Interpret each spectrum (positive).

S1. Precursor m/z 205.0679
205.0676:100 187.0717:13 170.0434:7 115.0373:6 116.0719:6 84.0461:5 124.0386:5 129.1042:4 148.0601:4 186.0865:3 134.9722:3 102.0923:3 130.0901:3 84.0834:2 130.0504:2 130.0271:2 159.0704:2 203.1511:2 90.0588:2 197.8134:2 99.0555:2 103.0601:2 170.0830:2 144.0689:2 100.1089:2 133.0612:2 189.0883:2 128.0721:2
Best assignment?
Fragments with one fitting formula: 130.0504 C5H8NO3+, 99.0555 C4H7N2O+. Retention time: 0.3 min.

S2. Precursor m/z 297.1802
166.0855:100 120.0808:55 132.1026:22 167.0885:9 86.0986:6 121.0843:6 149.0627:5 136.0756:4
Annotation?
Fragments with one fitting formula: 132.1026 C6H14NO2+, 120.0808 C8H10N+. Often a marker: 120.0808 (phenylalanine immonium); isomers are possible. Retention time: 0.5 min.

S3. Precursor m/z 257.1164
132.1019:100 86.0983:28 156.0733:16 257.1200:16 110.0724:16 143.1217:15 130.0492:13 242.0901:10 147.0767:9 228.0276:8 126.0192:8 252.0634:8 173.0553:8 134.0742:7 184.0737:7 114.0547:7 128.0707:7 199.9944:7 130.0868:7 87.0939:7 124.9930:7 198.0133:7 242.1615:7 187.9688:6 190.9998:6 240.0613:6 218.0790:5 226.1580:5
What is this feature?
Fragments with one fitting formula: 132.1019 C6H14NO2+. Retention time: 0.5 min.

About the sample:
Organism or sample type: Mus musculus
Acquired on: maXis
Sample metadata: method: reverse phase C18, ESI positive, maXis Impact HD; extract: ethanol-water (9:1); material: feces; treatment: high-fat diet; health: SI, NASH, obese; antibiotics: none; time: 11 months; strain: C57Bl/6
Data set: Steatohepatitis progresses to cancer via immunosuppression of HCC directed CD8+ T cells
